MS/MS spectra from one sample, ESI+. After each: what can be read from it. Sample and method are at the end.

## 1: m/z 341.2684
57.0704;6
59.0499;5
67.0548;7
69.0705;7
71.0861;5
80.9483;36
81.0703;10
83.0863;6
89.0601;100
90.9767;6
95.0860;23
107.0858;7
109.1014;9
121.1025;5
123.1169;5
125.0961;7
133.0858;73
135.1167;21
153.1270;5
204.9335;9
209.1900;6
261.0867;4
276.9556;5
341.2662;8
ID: Main product ions: 135.1167 C10H15+, 109.1014 C8H13+, 107.0858 C8H11+, 95.0860 C7H11+, 81.0703 C6H9+, 67.0548 C5H7+. Ion C20H37O4+, likely [M+H]+ of C20H36O4; structure open. It comes off at 349 s.

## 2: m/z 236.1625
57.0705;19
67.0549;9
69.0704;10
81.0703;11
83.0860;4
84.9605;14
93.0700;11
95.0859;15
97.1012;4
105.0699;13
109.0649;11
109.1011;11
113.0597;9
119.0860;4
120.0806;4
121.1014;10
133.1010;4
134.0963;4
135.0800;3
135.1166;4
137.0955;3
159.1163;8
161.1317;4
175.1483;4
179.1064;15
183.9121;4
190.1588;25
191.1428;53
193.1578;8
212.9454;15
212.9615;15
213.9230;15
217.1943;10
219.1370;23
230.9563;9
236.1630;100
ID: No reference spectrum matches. No formula scored well. Mass differences fit NH3 to 219.1370, HNCO to 193.1578. Small ions: 109.1011 C8H13+, 95.0859 C7H11+, 81.0703 C6H9+, 69.0704 C5H9+, 57.0705 C4H9+. It comes off at 310 s.

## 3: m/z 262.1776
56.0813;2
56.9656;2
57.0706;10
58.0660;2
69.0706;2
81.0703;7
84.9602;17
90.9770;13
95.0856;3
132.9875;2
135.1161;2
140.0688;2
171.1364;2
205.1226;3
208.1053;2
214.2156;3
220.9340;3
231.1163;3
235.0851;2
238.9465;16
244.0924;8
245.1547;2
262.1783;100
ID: Ion formula C14H25NNaO2+; adduct and structure open. Another ion of the same compound would help confirm this. It comes off at 324 s.

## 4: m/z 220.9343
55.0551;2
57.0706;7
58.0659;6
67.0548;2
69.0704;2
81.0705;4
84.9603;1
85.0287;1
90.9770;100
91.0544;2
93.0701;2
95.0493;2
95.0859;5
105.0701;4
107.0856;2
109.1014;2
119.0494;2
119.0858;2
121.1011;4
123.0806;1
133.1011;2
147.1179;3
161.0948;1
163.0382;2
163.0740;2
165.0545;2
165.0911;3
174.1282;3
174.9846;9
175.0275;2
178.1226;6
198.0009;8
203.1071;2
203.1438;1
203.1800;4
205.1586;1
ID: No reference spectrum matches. No formula scored well. It comes off at 391 s.

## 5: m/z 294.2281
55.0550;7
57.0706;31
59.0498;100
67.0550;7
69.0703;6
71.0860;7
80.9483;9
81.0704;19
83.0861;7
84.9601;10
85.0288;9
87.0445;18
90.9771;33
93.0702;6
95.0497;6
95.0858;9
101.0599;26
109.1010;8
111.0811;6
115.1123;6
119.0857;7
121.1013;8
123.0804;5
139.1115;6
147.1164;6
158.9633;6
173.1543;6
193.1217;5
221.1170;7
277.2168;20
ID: Ion C14H32NO5+, likely [M+NH4]+ of C14H28O5; structure open. This scan alone may not settle the call. It comes off at 360 s.

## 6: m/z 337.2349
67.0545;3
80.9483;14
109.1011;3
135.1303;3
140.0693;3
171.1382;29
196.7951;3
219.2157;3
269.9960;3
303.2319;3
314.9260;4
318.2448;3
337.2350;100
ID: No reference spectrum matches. No formula scored well. Small ions: 171.1382 C10H19O2+, 109.1011 C8H13+, 67.0545 C5H7+. It comes off at 312 s.

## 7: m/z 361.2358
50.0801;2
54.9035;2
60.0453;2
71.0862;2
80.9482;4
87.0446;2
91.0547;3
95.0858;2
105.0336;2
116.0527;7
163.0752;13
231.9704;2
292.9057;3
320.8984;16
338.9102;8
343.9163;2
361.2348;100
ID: Tentative composition C20H34NaO4+. This scan alone may not settle the call. It comes off at 402 s.

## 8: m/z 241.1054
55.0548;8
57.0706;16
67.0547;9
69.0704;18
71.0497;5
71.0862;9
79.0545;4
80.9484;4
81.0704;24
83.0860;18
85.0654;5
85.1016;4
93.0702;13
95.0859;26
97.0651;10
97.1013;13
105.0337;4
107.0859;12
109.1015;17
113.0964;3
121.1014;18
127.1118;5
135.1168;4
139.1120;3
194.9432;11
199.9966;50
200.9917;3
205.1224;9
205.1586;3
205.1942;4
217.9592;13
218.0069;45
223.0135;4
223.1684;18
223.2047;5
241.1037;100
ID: Assigned ions: 121.1014 C9H13+, 109.1015 C8H13+, 95.0859 C7H11+, 83.0860 C6H11+, 81.0704 C6H9+, 69.0704 C5H9+. Tentative composition C10H18NaO5+. It comes off at 365 s.

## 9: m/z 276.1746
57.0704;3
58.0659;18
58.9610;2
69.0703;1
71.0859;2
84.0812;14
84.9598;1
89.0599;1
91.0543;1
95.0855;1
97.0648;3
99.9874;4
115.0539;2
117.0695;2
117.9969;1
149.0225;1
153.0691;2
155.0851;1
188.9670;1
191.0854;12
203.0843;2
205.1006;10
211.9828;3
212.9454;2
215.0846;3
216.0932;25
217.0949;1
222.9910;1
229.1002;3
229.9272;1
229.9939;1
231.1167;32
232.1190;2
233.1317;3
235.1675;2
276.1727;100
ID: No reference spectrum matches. Tentative formulas, best first: C20H22N+ (56% of fragment height). Top candidate: [M+H]+ of C20H21N. Mass differences fit C2H7N to 231.1167. Small ions: 84.0812 C5H10N+, 71.0859 C5H11+, 58.0659 C3H8N+, 57.0704 C4H9+. Possible markers: 84.0812 (lysine or pipecolate immonium). It comes off at 331 s.

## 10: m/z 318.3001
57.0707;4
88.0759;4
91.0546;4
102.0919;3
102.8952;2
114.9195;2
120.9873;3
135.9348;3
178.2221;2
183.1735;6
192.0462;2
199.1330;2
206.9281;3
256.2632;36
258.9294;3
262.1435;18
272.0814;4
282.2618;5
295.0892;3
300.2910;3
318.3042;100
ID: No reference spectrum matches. No formula scored well. Small ions: 102.0919 C5H12NO+, 91.0546 C7H7+, 88.0759 C4H10NO+. It comes off at 317 s.

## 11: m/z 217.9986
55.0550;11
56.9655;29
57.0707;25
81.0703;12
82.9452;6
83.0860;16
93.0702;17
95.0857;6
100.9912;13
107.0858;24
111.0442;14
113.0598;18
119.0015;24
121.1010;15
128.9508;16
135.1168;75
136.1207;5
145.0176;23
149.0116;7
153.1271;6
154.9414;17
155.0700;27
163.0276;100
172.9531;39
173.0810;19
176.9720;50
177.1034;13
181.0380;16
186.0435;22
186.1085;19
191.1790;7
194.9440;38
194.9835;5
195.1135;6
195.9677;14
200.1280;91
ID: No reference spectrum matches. No formula scored well. It comes off at 345 s.

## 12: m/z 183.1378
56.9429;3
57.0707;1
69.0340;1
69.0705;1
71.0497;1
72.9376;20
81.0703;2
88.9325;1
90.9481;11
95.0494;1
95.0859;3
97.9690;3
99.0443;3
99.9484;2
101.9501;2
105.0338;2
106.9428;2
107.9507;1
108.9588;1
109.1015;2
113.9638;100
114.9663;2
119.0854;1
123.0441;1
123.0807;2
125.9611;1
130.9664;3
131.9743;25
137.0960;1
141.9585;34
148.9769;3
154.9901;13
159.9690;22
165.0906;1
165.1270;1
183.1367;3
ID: Ion C11H19O2+, likely [M+H]+ of C11H18O2; structure open. Much of the strong signal is not assigned to this ion. It comes off at 323 s.

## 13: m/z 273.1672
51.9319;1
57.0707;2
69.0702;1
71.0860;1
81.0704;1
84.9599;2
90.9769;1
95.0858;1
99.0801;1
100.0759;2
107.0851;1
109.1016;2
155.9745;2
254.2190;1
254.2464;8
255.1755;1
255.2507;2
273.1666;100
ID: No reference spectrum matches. No formula scored well. Small ions: 109.1016 C8H13+, 100.0759 C5H10NO+, 81.0704 C6H9+, 71.0860 C5H11+, 69.0702 C5H9+. It comes off at 357 s.

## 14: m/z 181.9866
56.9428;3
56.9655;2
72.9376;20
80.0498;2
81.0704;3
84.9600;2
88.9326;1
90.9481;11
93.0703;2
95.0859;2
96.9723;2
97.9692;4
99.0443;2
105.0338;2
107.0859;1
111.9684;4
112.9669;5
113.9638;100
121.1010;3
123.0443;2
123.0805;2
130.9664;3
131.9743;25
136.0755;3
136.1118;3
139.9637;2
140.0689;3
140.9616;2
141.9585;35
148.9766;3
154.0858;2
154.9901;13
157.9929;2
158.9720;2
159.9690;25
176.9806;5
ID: Reads as inorganic or metal-containing ion. It comes off at 326 s.

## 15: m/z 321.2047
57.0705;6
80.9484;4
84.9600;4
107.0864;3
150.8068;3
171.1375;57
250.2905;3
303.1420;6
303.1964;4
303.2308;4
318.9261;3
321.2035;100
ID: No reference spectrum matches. No formula scored well. Small ions: 107.0864 C8H11+, 57.0705 C4H9+. It comes off at 313 s.

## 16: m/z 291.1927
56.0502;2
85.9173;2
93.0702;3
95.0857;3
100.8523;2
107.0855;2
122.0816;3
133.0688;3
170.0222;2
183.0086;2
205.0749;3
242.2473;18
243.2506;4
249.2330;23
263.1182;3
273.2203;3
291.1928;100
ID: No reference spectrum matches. No formula scored well. Small ions: 122.0816 C4H12NO3+, 107.0855 C8H11+, 95.0857 C7H11+, 93.0702 C7H9+, 56.0502 C3H6N+. It comes off at 337 s.

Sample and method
Mass spectrometer: Q Exactive
Run type: standard
Method: C18 positive ESI Q Exactive Plus
Data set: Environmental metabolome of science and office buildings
